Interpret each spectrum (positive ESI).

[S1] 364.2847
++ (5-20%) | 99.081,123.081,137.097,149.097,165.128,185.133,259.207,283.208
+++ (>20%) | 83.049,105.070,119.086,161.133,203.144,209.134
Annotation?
Fragments with one fitting formula: 123.081 C8H11O+, 105.070 C8H9+, 83.049 C5H7O+. Ranked ion formulas (unconfirmed): C22H38NO3+ (29% of fragment height). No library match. It comes off at 11.2 min.

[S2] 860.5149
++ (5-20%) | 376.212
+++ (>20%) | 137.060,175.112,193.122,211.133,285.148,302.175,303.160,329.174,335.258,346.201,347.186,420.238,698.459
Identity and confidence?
Mass differences fit C6H10O5 to 698.459. Fragments with one fitting formula: 137.060 C8H9O2+. Formula: undetermined. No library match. It comes off at 11.2 min.

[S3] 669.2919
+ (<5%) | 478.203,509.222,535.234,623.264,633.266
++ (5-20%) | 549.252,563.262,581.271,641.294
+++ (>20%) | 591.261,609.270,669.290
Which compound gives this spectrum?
Tentative composition C37H41N4O8+. (p = 0.54). It comes off at 11.3 min.
Assigned peaks: m/z 509.222 C35H29N2O2+; m/z 609.270 C35H37N4O6+; m/z 641.294 C36H41N4O7+; m/z 669.290 C37H41N4O8+ (precursor)

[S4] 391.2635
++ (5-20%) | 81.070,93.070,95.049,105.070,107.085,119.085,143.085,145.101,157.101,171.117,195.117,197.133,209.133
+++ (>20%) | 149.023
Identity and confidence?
Fragments with one fitting formula: 171.117 C13H15+, 157.101 C12H13+, 145.101 C11H13+, 143.085 C11H11+, 119.085 C9H11+, 107.085 C8H11+, 105.070 C8H9+, 95.049 C6H7O+, 93.070 C7H9+, 81.070 C6H9+. Formula: undetermined. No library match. It comes off at 11.5 min.

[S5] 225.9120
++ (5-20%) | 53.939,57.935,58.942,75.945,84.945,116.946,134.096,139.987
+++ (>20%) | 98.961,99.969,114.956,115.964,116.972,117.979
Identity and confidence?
Reads as inorganic or metal-containing ion. (p = 0.80). It comes off at 11.7 min.

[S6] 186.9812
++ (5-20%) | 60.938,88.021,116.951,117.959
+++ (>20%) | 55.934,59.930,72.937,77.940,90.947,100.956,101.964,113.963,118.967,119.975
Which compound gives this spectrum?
Reads as inorganic or metal-containing ion. (p = 0.80). It comes off at 11.7 min.

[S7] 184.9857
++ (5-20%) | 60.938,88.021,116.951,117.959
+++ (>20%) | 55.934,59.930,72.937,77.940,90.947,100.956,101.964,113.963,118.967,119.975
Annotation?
Reads as inorganic or metal-containing ion. (p = 0.80). It comes off at 11.9 min.

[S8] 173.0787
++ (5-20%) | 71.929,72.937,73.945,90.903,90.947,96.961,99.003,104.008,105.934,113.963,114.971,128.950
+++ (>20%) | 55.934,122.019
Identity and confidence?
Reads as inorganic or metal-containing ion. (p = 0.80). It comes off at 11.9 min.

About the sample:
Sample origin: Piper fimbriulatum
Study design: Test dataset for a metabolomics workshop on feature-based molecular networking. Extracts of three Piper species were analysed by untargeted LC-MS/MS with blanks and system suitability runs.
Method: Orbitrap ID-X, LC-MS/MS
Data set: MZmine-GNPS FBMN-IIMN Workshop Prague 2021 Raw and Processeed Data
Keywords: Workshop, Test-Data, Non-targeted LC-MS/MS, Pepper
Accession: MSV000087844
